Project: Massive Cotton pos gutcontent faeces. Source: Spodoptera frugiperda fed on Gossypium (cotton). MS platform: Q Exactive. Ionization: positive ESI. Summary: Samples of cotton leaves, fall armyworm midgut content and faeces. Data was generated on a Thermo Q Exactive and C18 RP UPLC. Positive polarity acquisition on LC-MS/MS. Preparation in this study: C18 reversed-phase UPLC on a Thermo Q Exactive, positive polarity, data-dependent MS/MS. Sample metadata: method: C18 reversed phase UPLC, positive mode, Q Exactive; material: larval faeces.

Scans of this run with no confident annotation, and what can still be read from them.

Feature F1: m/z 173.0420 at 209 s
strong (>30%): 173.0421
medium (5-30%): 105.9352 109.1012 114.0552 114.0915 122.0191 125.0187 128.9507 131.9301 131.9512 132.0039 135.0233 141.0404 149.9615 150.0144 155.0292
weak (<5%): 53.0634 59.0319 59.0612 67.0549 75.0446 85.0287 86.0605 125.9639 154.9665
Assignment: By mass alone: 75.0446 C3H7O2+.

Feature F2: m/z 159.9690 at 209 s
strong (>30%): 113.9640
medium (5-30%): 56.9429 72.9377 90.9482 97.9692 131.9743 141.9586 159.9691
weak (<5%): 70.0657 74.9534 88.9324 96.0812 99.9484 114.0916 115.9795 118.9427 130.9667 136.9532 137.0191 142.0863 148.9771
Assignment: Likely inorganic or metal-containing ion. Estimated probability 0.80.

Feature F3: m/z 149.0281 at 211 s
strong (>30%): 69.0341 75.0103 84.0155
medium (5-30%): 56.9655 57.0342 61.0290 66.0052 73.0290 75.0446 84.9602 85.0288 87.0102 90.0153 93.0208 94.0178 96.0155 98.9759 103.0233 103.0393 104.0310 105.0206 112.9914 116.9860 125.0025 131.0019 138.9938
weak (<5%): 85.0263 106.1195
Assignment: By mass alone: 103.0393 C4H7O3+, 85.0288 C4H5O2+, 75.0446 C3H7O2+, 73.0290 C3H5O2+, 69.0341 C4H5O+, 61.0290 C2H5O2+, 57.0342 C3H5O+.

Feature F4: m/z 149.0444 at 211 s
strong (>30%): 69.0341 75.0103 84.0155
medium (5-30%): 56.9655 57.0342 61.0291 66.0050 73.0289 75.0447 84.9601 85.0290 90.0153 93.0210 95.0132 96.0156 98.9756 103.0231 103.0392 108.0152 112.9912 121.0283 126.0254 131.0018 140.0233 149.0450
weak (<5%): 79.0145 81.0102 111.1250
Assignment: The ion is C5H9O5+. May be an in-source fragment. Much of the strong signal is not assigned to this ion.

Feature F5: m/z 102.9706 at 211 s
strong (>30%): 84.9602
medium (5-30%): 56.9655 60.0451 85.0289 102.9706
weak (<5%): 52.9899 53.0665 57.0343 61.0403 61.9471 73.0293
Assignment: Likely calcium adduct ion: CaC2H2NNa+. Estimated probability 0.59.

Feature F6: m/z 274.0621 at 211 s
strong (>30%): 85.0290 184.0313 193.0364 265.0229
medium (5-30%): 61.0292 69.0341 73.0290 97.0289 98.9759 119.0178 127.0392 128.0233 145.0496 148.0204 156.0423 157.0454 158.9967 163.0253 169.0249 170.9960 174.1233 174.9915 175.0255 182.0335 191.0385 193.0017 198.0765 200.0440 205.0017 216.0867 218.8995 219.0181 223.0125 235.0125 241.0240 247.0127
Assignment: By mass alone: 169.0249 C6H5N2O4+, 73.0290 C3H5O2+, 69.0341 C4H5O+, 61.0292 C2H5O2+.

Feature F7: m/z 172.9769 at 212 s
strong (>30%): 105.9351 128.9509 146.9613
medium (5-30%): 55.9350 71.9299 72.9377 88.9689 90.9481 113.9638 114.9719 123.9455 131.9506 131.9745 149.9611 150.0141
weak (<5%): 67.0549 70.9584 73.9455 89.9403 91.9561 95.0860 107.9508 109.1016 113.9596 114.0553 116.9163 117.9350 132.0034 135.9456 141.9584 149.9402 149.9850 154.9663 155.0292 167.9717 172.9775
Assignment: Likely inorganic or metal-containing ion. Estimated probability 0.80.

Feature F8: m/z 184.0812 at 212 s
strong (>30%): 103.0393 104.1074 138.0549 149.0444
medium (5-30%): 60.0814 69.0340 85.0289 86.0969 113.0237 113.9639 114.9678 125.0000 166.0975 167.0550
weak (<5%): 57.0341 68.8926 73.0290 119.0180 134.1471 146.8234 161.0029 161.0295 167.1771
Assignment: Mass differences fit H2O + NH3 to 149.0444. By mass alone: 86.0969 C5H12N+, 69.0340 C4H5O+, 60.0814 C3H10N+.

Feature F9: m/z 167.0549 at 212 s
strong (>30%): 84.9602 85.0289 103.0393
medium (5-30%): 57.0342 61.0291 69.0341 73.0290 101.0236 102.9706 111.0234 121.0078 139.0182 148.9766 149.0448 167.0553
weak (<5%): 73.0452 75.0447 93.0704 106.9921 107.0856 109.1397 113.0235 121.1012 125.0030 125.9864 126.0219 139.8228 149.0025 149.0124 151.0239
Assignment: Ion C5H11O6+, likely [M+H]+ of C5H10O6; structure open. Estimated probability 0.90.
Peaks:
  57.0342 C3H5O+
  61.0291 C2H5O2+
  69.0341 C4H5O+ loss of CH6O5
  73.0290 C3H5O2+ loss of C2H6O4
  85.0289 C4H5O2+ loss of CH6O4
  101.0236 C4H5O3+ loss of CH6O3
  103.0393 C4H7O3+ loss of CH2O2 + H2O
  149.0448 C5H9O5+ loss of H2O
  167.0553 C5H11O6+ (precursor)
Ranked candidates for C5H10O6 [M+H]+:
  Xylonic acid, O=C(O)C(O)C(O)C(O)CO (0.47)
  Apionic acid, O=C(O)C(O)C(O)(CO)CO (0.08)
  other (0.45)

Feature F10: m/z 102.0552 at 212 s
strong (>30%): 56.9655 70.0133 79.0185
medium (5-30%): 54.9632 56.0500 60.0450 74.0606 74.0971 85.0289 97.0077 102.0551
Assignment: Ion formula probably C4H8NO2+.

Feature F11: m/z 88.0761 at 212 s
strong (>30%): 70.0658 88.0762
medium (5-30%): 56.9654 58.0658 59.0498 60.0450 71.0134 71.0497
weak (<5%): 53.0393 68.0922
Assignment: Ion C4H10NO+, likely [M+H]+ of C4H9NO; structure open. Estimated probability 0.79.
Peaks:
  53.0393 C4H5+ loss of H2O + NH3
  58.0658 C3H8N+ loss of CH2O
  59.0498 C3H7O+ loss of CH3N
  60.0450 C2H6NO+ loss of C2H4
  70.0658 C4H8N+ loss of H2O
  71.0497 C4H7O+ loss of NH3
  88.0762 C4H10NO+ (precursor)
Ranked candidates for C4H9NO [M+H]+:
  2-methylazetidin-2-ol, CC1(O)CCN1 (0.07)
  3-aminobut-3-en-2-ol, C=C(N)C(C)O (0.05)
  1-imino-2-methylpropan-2-ol, CC(C)(O)C=N (0.03)
  other (0.85)

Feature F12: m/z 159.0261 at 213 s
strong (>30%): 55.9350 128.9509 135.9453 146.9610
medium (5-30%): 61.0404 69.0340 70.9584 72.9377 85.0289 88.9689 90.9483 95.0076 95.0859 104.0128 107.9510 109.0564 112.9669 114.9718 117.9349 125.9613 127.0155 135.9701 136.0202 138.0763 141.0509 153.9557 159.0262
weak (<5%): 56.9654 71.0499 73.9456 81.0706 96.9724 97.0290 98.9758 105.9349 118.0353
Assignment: Likely inorganic or metal-containing ion. Estimated probability 0.80.

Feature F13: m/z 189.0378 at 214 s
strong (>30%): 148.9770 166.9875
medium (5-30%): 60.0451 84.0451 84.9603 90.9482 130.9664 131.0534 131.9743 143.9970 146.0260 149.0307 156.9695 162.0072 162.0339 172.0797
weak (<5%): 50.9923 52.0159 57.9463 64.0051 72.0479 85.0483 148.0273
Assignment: Ion formula probably C5H10NaO6+. Another ion of the same compound would help confirm this. Much of the strong signal is not assigned to this ion.

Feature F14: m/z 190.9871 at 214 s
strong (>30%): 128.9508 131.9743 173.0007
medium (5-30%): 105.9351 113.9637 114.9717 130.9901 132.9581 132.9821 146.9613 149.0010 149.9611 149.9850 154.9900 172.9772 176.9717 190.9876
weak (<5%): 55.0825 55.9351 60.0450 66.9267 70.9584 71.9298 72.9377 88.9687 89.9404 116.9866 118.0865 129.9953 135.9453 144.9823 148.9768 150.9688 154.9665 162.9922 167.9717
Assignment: Likely inorganic or metal-containing ion. Estimated probability 0.80.

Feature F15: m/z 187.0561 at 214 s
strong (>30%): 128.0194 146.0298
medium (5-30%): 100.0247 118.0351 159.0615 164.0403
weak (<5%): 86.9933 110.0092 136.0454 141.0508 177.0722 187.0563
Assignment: Likely magnesium adduct ion: MgC5H11N2O4+. Estimated probability 0.79.

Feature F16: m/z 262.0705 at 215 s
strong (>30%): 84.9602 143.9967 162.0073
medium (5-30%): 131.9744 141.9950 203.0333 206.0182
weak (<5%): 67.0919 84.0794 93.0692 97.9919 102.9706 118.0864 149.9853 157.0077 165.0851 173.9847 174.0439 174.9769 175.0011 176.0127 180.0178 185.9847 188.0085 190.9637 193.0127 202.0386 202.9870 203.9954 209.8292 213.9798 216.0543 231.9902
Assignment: Likely calcium adduct ion: CaC7H16N3O5+. Estimated probability 0.53.
